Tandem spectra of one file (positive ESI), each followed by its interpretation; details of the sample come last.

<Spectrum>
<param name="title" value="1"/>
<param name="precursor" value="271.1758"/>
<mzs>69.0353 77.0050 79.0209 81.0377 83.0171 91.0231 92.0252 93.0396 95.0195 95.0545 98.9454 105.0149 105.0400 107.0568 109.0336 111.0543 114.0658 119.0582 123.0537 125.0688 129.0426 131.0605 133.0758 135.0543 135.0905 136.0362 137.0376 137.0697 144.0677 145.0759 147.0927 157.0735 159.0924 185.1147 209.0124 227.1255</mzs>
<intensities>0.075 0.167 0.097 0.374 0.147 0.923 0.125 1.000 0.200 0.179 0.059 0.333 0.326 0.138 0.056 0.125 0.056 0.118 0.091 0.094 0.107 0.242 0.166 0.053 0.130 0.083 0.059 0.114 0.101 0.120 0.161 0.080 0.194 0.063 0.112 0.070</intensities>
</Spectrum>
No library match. Formula: undetermined. By mass alone: 114.0658 C4H8N3O+. It comes off at 241 s.

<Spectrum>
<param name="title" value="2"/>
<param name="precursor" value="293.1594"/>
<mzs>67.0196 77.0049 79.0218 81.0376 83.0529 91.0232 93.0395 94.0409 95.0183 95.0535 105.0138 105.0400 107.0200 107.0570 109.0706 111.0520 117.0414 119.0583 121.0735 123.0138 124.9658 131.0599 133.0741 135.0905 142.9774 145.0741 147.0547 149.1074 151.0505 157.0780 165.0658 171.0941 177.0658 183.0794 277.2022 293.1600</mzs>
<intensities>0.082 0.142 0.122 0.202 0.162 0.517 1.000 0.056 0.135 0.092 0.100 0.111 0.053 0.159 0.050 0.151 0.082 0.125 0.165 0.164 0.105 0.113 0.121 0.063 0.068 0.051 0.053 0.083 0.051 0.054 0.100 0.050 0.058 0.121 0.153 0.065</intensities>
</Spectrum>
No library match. Formula: undetermined. By mass alone: 149.1074 C9H13N2+, 131.0599 C8H7N2+. It comes off at 248 s.

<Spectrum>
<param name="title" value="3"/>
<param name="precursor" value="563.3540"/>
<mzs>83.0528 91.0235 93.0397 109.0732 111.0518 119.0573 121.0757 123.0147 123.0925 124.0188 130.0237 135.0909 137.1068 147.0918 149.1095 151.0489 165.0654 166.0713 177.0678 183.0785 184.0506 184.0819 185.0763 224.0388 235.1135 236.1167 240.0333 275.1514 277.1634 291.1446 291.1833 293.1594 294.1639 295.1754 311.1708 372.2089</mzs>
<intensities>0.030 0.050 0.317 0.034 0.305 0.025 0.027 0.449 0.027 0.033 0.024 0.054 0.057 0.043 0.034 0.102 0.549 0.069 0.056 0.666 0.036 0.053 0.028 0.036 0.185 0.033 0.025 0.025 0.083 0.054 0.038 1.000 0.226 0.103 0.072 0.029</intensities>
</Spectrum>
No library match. Formula: undetermined. By mass alone: 137.1068 C8H13N2+. It comes off at 249 s.

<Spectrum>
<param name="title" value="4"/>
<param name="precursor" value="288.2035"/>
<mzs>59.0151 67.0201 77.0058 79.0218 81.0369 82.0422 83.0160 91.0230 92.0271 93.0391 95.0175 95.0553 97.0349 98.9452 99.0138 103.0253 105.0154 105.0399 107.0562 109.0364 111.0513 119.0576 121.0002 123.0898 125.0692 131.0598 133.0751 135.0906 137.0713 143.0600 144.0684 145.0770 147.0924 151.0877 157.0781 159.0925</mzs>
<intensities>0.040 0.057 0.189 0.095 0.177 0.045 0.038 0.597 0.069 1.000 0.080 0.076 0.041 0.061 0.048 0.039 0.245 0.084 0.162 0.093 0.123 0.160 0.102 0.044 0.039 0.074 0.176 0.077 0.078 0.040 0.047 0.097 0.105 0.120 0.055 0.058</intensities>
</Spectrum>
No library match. Formula: undetermined. By mass alone: 137.0713 C7H9N2O+. It comes off at 246 s.

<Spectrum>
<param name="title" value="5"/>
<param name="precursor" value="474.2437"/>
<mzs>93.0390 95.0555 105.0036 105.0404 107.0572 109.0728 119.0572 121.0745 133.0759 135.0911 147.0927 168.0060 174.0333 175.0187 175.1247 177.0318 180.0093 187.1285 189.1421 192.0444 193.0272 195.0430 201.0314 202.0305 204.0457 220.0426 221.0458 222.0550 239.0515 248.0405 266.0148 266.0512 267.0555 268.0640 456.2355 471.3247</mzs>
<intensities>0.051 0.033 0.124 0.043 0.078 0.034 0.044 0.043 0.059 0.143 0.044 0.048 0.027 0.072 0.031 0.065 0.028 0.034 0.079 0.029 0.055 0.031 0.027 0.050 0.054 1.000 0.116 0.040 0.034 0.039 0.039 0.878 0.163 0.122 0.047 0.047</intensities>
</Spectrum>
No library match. Formula: undetermined. By mass alone: 133.0759 C8H9N2+. It comes off at 243 s.

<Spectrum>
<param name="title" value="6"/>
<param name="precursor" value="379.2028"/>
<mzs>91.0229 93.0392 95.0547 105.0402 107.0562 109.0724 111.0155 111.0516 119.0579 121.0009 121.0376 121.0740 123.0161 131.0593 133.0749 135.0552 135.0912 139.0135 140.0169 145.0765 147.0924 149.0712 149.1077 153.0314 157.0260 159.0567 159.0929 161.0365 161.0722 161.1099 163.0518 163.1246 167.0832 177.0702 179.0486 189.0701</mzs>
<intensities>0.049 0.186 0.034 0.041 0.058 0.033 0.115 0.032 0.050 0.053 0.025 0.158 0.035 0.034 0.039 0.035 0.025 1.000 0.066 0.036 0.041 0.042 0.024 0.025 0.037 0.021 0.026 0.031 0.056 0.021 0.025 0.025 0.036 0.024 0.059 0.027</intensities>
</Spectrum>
Ion formula probably C23H27N2O3+. It comes off at 240 s.
Possible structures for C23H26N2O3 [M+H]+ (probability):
  Pravadoline, COc1ccc(C(=O)c2c(C)n(CCN3CCOCC3)c3ccccc23)cc1, p=10%
  none of these, p=90%
Fragment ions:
  m/z 179.0486 C13H7O+
  m/z 149.0712 C8H9N2O+
  m/z 147.0924 C9H11N2+
  m/z 139.0135 C5H3N2O3+

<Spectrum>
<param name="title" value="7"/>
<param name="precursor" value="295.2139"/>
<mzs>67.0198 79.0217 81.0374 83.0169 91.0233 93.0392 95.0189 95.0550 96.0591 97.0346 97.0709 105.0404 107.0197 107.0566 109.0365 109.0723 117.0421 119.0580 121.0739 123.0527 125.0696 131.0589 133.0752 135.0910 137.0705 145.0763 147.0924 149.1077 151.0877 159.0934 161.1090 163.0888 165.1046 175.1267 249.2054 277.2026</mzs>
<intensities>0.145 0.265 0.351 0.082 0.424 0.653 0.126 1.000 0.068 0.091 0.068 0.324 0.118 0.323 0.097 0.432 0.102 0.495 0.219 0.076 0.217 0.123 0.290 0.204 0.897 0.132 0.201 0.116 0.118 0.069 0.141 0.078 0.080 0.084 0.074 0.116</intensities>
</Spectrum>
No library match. Formula: undetermined. Mass differences fit H2O to 277.2026. By mass alone: 149.1077 C9H13N2+, 145.0763 C9H9N2+, 133.0752 C8H9N2+. It comes off at 262 s.

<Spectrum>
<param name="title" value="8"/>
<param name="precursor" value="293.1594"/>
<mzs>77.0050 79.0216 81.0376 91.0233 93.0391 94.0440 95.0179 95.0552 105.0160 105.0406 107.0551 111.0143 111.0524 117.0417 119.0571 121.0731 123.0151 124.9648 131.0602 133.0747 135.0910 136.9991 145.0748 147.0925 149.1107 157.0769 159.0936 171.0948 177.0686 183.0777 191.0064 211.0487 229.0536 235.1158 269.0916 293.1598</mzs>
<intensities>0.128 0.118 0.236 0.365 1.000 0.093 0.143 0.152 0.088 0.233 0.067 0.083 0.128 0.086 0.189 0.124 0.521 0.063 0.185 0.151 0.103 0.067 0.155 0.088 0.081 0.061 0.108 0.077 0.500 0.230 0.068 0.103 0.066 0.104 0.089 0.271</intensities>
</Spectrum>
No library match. Formula: undetermined. By mass alone: 131.0602 C8H7N2+. It comes off at 244 s.

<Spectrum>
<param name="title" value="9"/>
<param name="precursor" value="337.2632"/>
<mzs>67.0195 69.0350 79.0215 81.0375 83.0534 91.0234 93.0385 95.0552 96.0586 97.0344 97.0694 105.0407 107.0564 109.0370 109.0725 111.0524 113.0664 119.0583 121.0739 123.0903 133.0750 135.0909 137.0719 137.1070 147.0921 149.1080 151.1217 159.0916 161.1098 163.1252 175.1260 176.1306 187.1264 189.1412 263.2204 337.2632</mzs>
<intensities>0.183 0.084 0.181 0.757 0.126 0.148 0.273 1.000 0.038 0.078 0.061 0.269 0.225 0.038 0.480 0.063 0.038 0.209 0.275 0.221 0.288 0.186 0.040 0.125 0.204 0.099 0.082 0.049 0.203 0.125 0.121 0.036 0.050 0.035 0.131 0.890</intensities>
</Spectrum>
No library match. Formula: undetermined. By mass alone: 147.0921 C9H11N2+, 137.1070 C8H13N2+. It comes off at 296 s.

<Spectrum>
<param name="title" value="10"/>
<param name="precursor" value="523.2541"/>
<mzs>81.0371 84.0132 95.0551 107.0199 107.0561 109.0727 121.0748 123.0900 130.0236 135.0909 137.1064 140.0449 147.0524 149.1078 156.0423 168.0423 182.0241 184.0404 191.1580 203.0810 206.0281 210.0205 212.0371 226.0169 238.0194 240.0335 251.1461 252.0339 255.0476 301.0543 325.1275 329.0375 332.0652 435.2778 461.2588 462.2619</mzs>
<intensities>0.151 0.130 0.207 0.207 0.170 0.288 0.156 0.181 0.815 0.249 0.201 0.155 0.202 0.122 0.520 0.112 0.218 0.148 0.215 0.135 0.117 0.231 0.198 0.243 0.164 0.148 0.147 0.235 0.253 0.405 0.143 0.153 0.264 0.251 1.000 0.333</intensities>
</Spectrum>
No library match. Formula: undetermined. By mass alone: 149.1078 C9H13N2+, 140.0449 C5H6N3O2+. It comes off at 256 s.

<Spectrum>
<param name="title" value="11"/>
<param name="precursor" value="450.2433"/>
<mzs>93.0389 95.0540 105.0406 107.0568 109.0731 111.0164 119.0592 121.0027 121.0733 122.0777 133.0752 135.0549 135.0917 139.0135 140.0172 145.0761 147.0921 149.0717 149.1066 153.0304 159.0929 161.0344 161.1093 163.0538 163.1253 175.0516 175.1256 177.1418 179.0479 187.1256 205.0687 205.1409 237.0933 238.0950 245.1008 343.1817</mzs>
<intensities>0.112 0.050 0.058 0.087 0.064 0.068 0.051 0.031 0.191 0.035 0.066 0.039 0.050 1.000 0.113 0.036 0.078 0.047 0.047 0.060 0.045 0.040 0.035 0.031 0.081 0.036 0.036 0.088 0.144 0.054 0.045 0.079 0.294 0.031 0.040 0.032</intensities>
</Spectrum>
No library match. Formula: undetermined. By mass alone: 147.0921 C9H11N2+, 139.0135 C5H3N2O3+, 133.0752 C8H9N2+. It comes off at 231 s.

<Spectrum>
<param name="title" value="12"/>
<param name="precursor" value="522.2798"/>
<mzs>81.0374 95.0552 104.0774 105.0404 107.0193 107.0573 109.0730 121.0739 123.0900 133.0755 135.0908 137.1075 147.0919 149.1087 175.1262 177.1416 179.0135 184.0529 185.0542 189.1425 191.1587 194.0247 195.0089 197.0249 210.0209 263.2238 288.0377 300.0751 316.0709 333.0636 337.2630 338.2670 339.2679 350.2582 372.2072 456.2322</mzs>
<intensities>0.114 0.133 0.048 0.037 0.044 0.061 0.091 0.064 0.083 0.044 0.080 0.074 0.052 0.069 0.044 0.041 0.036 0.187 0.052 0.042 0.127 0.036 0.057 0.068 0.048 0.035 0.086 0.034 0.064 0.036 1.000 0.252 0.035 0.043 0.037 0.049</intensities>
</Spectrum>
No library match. Formula: undetermined. By mass alone: 147.0919 C9H11N2+, 137.1075 C8H13N2+. It comes off at 281 s.

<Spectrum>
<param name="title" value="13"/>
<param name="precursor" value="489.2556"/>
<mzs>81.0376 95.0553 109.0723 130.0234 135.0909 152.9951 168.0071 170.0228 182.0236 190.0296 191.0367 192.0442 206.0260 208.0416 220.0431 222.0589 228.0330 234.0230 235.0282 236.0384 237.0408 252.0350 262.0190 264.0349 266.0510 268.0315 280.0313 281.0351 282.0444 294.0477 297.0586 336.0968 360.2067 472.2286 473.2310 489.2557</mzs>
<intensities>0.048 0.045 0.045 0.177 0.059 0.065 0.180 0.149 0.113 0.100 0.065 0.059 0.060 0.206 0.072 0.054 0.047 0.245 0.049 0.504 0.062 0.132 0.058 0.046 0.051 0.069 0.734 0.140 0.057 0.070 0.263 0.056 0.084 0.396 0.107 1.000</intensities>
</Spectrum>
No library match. Formula: undetermined. Mass differences fit NH3 to 472.2286. It comes off at 242 s.

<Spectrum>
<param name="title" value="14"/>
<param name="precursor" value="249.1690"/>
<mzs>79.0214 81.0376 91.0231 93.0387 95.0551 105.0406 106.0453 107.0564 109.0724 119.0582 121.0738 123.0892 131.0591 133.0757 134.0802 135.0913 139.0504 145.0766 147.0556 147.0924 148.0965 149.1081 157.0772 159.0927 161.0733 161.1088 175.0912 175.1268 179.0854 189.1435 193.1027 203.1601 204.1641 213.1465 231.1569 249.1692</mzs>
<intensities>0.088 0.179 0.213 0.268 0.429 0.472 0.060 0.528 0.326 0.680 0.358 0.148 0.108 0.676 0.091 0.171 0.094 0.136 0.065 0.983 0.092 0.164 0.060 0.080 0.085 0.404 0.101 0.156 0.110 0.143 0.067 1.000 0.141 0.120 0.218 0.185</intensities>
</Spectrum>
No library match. Formula: undetermined. Mass differences fit H2O to 231.1569, 2 H2O to 213.1465. By mass alone: 133.0757 C8H9N2+. It comes off at 279 s.

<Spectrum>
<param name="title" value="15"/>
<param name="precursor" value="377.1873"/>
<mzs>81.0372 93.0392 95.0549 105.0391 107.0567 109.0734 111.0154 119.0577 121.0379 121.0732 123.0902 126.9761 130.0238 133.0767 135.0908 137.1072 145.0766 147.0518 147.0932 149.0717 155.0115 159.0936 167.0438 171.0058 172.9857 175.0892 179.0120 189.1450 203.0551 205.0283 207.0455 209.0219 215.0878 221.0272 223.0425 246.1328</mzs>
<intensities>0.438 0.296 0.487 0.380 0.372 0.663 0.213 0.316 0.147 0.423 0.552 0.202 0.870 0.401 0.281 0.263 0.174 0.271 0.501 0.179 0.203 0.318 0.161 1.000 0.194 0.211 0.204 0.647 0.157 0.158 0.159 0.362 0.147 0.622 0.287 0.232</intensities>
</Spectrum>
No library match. Formula: undetermined. By mass alone: 137.1072 C8H13N2+. It comes off at 273 s.

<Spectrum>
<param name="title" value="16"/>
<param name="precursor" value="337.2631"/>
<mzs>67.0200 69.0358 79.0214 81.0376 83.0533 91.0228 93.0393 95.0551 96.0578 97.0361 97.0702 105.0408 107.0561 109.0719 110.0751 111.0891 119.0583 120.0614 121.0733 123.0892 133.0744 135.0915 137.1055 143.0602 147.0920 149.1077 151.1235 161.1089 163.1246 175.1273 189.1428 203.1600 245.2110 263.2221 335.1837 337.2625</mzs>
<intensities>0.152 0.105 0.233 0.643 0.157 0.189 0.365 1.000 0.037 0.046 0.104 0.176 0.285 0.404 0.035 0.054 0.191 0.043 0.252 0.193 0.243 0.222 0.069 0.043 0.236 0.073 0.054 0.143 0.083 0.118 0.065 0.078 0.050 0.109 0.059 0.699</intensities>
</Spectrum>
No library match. Formula: undetermined. By mass alone: 151.1235 C9H15N2+, 149.1077 C9H13N2+, 147.0920 C9H11N2+. It comes off at 298 s.

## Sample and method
Sample origin: Chroogomphus tometosus
Mass spectrometer: impact HD
Sample: extract: methanol; material: mushroom fruiting body tissue; setting: wild collected, mushroom festival, rural
Title: Mount Pisgah Mushrooms 2019 Samples
